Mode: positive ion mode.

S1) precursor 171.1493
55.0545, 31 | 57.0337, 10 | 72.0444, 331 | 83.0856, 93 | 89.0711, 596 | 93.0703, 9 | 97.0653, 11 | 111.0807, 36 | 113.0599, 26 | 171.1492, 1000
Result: C9H19N2O+; most likely C9H18N2O as [M+H]+. No structure assigned. Retention time: 7.5 min.
Peak assignments: 55.0545 = C4H7+; 72.0444 = C3H6NO+ (C6H13N lost); 83.0856 = C6H11+ (C3H8N2O lost); 89.0711 = C3H9N2O+ (C6H10 lost); 111.0807 = C7H11O+ (C2H8N2 lost); 171.1492 = C9H19N2O+ precursor
Chance of each structure for C9H18N2O [M+H]+: 3-Cyclohexyl-1,1-dimethylurea, CN(C)C(=O)NC1CCCCC1 0.28; other 0.72

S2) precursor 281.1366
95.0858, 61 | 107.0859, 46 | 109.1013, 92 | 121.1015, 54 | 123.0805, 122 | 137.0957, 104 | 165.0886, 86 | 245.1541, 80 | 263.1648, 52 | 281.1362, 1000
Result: C13H22NaO5+; most likely C13H22O5 as [M+Na]+. No structure assigned. This ion alone may not settle the call. Retention time: 7.3 min.
Peak assignments: 95.0858 = C7H11+; 107.0859 = C8H11+; 109.1013 = C8H13+; 165.0886 = C8H14NaO2+; 281.1362 = C13H22NaO5+ precursor

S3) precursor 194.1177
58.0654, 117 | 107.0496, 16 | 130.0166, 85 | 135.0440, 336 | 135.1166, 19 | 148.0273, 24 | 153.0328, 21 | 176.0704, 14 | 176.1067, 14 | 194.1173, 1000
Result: Tentatively (4-carboxyphenyl)methyl-trimethylazanium, C[N+](C)(C)Cc1ccc(C(=O)O)cc1 or a related isomer (C11H16NO2, [M]+). Retention time: 7.2 min.
Peak assignments: 58.0654 = C3H8N+; 107.0496 = C7H7O+ (C4H9NO lost); 135.0440 = C8H7O2+ (C3H9N lost); 135.1166 = C10H15+ (CHNO2 lost); 176.1067 = C11H14NO+ (H2O lost); 194.1173 = C11H16NO2+ precursor
Chance of each structure for C11H16NO2 [M]+: (4-carboxyphenyl)methyl-trimethylazanium, C[N+](C)(C)Cc1ccc(C(=O)O)cc1 0.33; (3-carboxyphenyl)methyl-trimethylazanium, C[N+](C)(C)Cc1cccc(C(=O)O)c1 0.06; other 0.61

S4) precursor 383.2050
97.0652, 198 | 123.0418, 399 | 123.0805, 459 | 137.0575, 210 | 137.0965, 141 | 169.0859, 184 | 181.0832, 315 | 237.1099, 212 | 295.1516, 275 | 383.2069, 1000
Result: Fragments with one fitting formula: 97.0652 C6H9O+. Formula candidates: C18H32NaO7+, score 0.23. Retention time: 7.4 min.

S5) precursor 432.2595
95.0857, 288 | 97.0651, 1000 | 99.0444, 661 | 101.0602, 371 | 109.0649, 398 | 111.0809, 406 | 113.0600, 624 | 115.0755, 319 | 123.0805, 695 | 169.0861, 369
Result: C21H38NO8+; most likely C21H34O8 as [M+NH4]+. No structure assigned. Retention time: 7.5 min.
Peak assignments: 95.0857 = C7H11+; 97.0651 = C6H9O+; 99.0444 = C5H7O2+; 101.0602 = C5H9O2+; 109.0649 = C7H9O+; 111.0809 = C7H11O+; 113.0600 = C6H9O2+; 115.0755 = C6H11O2+; 169.0861 = C9H13O3+

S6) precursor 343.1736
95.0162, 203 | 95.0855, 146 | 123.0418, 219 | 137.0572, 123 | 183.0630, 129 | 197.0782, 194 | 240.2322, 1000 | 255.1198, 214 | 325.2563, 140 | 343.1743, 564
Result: Fragments with one fitting formula: 95.0855 C7H11+. Retention time: 7.6 min.

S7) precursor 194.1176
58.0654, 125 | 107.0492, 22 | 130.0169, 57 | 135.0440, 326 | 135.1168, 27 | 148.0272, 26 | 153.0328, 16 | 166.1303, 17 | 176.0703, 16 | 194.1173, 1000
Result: Tentatively (4-carboxyphenyl)methyl-trimethylazanium, C[N+](C)(C)Cc1ccc(C(=O)O)cc1 or a related isomer (C11H16NO2, [M]+). Retention time: 7.6 min.
Peak assignments: 58.0654 = C3H8N+; 107.0492 = C7H7O+ (C4H9NO lost); 135.0440 = C8H7O2+ (C3H9N lost); 135.1168 = C10H15+ (CHNO2 lost); 194.1173 = C11H16NO2+ precursor
Chance of each structure for C11H16NO2 [M]+: (4-carboxyphenyl)methyl-trimethylazanium, C[N+](C)(C)Cc1ccc(C(=O)O)cc1 0.34; (3-carboxyphenyl)methyl-trimethylazanium, C[N+](C)(C)Cc1cccc(C(=O)O)c1 0.06; other 0.60

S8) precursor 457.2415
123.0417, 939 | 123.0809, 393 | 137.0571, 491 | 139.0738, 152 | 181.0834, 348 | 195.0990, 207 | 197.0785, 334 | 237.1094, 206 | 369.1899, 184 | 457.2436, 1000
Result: Formula candidates: C21H38NaO9+, score 0.19. Retention time: 7.4 min.

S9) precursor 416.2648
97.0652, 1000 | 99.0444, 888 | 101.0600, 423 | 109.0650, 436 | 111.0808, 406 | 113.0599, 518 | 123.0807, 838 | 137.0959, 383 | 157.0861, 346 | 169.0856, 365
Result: C21H38NO7+; most likely C21H34O7 as [M+NH4]+. No structure assigned. Retention time: 7.4 min.
Peak assignments: 97.0652 = C6H9O+; 99.0444 = C5H7O2+; 101.0600 = C5H9O2+; 109.0650 = C7H9O+; 111.0808 = C7H11O+; 113.0599 = C6H9O2+; 157.0861 = C8H13O3+; 169.0856 = C9H13O3+

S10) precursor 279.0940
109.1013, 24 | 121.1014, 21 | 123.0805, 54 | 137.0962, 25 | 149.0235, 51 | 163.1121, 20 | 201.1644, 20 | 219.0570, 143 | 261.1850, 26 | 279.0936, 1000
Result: No annotation. Retention time: 7.5 min.

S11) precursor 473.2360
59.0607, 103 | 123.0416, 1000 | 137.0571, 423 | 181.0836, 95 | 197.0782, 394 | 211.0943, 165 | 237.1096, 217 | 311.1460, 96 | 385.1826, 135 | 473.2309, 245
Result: Fragments with one fitting formula: 59.0607 C2H7N2+. Formula candidates: C21H38NaO10+, score 0.32. Retention time: 7.6 min.

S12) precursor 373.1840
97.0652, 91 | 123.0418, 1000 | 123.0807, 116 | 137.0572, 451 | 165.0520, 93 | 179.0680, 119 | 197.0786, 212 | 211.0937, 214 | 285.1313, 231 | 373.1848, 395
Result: Fragments with one fitting formula: 97.0652 C6H9O+. Retention time: 7.7 min.

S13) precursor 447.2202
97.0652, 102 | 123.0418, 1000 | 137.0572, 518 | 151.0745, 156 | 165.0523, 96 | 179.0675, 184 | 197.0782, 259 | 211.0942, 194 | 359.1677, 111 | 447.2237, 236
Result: Fragments with one fitting formula: 97.0652 C6H9O+. Formula candidates: C19H36NaO10+, score 0.20. Retention time: 7.7 min.

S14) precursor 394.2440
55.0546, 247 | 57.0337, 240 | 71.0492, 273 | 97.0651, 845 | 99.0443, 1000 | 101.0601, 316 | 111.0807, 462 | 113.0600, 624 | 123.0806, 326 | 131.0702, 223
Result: C18H36NO8+; most likely C18H32O8 as [M+NH4]+. No structure assigned. Retention time: 7.6 min.
Peak assignments: 55.0546 = C4H7+; 57.0337 = C3H5O+; 71.0492 = C4H7O+; 97.0651 = C6H9O+; 99.0443 = C5H7O2+; 101.0601 = C5H9O2+; 111.0807 = C7H11O+; 113.0600 = C6H9O2+; 131.0702 = C6H11O3+

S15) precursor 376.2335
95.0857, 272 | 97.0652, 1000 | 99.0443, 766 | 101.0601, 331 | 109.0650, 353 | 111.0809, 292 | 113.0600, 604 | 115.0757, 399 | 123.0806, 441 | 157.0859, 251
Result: Best ion formula, uncertain: C18H34NO7+. Retention time: 7.7 min.
Peak assignments: 95.0857 = C7H11+; 97.0652 = C6H9O+; 99.0443 = C5H7O2+; 101.0601 = C5H9O2+; 109.0650 = C7H9O+; 111.0809 = C7H11O+; 113.0600 = C6H9O2+; 115.0757 = C6H11O2+; 157.0859 = C8H13O3+
Chance of each structure for C18H30O7 [M+NH4]+: COC(=O)C=C(C)C(O)C1OCC(CC=CC(C)C(C)O)C(O)C1O 0.10; COC(=O)C=C(C)CC1OCC(O)(CC=CC(C)C(C)O)C(O)C1O 0.08; C=C(CC1OCC(CC2OC2C(C)C(C)O)C(O)C1O)C(C)C(=O)O 0.05; other 0.77

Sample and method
Acquired on: Q Exactive
Sample: method: positive mode, Q Exactive, MS2 DDA; run type: blank
Dataset: DOM LCMS Interlab Ring Trial - Lab 2
